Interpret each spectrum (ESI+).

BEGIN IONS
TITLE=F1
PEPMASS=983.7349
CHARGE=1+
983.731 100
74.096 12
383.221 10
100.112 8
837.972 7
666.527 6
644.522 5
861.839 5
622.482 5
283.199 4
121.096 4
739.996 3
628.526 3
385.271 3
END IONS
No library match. Formula: undetermined. Small ions: 100.112 C6H14N+, 74.096 C4H12N+.

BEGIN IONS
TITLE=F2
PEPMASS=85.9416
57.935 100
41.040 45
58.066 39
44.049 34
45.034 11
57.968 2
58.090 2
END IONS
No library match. Formula: undetermined.

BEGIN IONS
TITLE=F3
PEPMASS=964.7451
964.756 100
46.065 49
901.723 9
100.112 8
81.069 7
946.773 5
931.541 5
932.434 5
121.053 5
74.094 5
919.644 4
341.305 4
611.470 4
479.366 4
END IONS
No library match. Formula: undetermined. Small ions: 100.112 C6H14N+, 81.069 C6H9+, 46.065 C2H8N+.

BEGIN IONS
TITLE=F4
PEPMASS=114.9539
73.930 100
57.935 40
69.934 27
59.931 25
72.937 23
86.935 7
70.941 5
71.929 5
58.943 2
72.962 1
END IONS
Likely inorganic or metal-containing ion. Confidence 0.80.

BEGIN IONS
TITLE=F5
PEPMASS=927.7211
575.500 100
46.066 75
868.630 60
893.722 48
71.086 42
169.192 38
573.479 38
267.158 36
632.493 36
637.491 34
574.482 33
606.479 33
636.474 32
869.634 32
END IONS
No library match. Formula: undetermined. Small ions: 71.086 C5H11+, 46.066 C2H8N+.

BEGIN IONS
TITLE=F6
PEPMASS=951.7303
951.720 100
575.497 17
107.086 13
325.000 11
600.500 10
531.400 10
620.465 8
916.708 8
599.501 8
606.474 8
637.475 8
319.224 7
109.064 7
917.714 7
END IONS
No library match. Formula: undetermined. Small ions: 107.086 C8H11+.

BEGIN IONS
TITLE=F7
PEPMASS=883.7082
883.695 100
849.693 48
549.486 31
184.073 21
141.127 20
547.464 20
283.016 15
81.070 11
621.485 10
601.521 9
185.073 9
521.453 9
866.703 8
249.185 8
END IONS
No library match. Formula: undetermined. Small ions: 141.127 C9H17O+, 81.070 C6H9+.

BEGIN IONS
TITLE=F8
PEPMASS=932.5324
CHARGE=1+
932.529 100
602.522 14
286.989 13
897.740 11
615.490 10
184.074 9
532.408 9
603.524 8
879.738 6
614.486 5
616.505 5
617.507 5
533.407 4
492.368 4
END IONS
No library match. Formula: undetermined.

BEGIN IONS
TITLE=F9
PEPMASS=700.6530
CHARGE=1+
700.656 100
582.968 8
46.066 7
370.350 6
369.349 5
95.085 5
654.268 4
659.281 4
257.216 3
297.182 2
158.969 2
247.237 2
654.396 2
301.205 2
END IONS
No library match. Formula: undetermined. Small ions: 95.085 C7H11+, 46.066 C2H8N+.

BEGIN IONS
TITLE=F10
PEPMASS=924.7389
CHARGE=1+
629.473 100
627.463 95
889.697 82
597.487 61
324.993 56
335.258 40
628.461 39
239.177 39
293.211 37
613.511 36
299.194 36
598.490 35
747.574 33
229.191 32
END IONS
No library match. Formula: undetermined.

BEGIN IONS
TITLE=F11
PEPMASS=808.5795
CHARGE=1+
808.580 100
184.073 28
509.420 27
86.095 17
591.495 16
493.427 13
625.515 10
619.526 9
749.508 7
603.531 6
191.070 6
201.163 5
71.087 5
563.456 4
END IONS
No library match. Formula: undetermined. Losses from the precursor: C3H9N to 749.508. Small ions: 86.095 C5H12N+.

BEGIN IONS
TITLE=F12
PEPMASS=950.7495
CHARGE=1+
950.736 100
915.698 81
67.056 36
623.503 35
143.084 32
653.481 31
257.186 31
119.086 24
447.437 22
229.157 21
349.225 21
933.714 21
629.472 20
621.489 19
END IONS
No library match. Formula: undetermined. Small ions: 119.086 C9H11+.

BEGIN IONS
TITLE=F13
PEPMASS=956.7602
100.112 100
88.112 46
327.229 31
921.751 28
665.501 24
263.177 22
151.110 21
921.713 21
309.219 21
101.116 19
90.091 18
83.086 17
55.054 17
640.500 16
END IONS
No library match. Formula: undetermined. Small ions: 100.112 C6H14N+, 90.091 C4H12NO+, 88.112 C5H14N+, 55.054 C4H7+.

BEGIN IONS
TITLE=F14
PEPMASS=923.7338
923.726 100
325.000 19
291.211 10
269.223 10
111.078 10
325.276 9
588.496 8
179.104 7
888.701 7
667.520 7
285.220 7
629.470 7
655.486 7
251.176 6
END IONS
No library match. Formula: undetermined. Losses from the precursor: H2O + NH3 to 888.701.

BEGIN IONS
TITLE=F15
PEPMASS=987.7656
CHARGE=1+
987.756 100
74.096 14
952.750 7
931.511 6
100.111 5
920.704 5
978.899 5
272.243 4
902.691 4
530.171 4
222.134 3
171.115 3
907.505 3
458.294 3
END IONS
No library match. Formula: undetermined. Small ions: 100.111 C6H14N+, 74.096 C4H12N+.

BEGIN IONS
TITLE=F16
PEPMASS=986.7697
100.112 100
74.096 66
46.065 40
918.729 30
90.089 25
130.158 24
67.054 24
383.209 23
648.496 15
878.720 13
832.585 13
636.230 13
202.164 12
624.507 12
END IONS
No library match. Formula: undetermined. Small ions: 130.158 C8H20N+, 100.112 C6H14N+, 74.096 C4H12N+, 67.054 C5H7+, 46.065 C2H8N+.

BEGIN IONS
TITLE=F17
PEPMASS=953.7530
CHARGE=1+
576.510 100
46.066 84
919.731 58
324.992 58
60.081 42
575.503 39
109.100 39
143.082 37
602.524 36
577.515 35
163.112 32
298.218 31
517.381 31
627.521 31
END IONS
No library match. Formula: undetermined. Small ions: 163.112 C11H15O+, 60.081 C3H10N+, 46.066 C2H8N+.

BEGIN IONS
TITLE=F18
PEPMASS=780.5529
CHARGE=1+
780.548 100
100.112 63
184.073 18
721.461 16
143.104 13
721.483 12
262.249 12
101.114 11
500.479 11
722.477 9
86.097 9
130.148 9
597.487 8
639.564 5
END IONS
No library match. Formula: undetermined. Losses from the precursor: C3H9N to 721.483. Small ions: 100.112 C6H14N+, 86.097 C5H12N+.

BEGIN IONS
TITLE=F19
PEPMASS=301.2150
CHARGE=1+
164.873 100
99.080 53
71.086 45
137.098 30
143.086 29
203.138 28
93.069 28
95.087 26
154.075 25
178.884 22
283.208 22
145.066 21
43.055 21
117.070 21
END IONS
Ion formula probably C20H29O2+. Much of the strong signal is not assigned to this ion.

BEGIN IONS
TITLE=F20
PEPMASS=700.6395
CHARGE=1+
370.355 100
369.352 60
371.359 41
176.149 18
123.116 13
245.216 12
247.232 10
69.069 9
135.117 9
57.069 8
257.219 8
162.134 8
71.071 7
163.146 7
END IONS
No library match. Formula: undetermined. Small ions: 135.117 C10H15+, 123.116 C9H15+, 57.069 C4H9+.

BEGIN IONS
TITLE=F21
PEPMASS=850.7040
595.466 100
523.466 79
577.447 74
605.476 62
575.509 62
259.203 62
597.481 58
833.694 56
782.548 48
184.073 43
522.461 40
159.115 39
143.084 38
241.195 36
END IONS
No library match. Formula: undetermined.

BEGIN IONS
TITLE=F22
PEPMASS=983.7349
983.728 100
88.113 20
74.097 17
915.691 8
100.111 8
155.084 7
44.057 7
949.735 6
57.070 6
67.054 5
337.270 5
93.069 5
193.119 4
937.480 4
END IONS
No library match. Formula: undetermined. Small ions: 74.097 C4H12N+, 67.054 C5H7+, 57.070 C4H9+.

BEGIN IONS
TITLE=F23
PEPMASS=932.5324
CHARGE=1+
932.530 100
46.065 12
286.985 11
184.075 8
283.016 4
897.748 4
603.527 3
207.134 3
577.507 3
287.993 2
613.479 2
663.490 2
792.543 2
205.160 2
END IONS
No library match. Formula: undetermined. Small ions: 46.065 C2H8N+.

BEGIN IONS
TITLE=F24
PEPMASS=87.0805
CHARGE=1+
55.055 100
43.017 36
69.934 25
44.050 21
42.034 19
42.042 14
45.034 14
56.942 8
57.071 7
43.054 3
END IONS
Ion formula probably C5H11O+. This spectrum alone may not be enough to confirm it. Confidence 0.73.
Peak formulas, by exact mass: 43.017 C2H3O+ (loss of C3H8); 55.055 C4H7+ (loss of CH4O)
Candidates for C5H10O [M+H]+, with the chance of each: 2-Pentanone, CCCC(C)=O, p=6%; PRENOL, CC(C)=CCO, p=3%; 2-penten-1-ol, CCC=CCO, p=3%; something else, p=88%

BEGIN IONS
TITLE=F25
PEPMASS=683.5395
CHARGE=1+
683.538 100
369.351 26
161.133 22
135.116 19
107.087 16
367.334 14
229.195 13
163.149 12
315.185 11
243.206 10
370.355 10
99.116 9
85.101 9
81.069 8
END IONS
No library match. Formula: undetermined. Small ions: 161.133 C12H17+, 135.116 C10H15+, 99.116 C7H15+, 85.101 C6H13+, 81.069 C6H9+.

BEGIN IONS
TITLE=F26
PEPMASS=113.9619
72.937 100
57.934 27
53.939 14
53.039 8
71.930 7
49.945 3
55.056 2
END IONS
Likely inorganic or metal-containing ion. Confidence 0.80.

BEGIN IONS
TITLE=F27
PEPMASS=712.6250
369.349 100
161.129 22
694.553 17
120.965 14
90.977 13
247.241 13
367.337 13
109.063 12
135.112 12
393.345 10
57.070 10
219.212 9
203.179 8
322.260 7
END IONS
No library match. Formula: undetermined. Small ions: 135.112 C5H15N2O2+, 57.070 C4H9+.

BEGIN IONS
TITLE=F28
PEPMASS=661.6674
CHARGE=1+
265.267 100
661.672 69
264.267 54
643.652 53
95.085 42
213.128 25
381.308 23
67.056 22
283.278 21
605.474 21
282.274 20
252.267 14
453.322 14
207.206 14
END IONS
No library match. Formula: undetermined. Small ions: 95.085 C7H11+.

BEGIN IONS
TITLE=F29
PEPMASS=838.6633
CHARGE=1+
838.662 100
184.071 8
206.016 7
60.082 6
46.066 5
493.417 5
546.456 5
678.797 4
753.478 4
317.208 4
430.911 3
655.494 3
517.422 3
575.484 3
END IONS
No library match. Formula: undetermined. Small ions: 46.066 C2H8N+.

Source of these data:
Organism: Homo sapiens
Instrument: 6545 Q-TOF LC/MS
Study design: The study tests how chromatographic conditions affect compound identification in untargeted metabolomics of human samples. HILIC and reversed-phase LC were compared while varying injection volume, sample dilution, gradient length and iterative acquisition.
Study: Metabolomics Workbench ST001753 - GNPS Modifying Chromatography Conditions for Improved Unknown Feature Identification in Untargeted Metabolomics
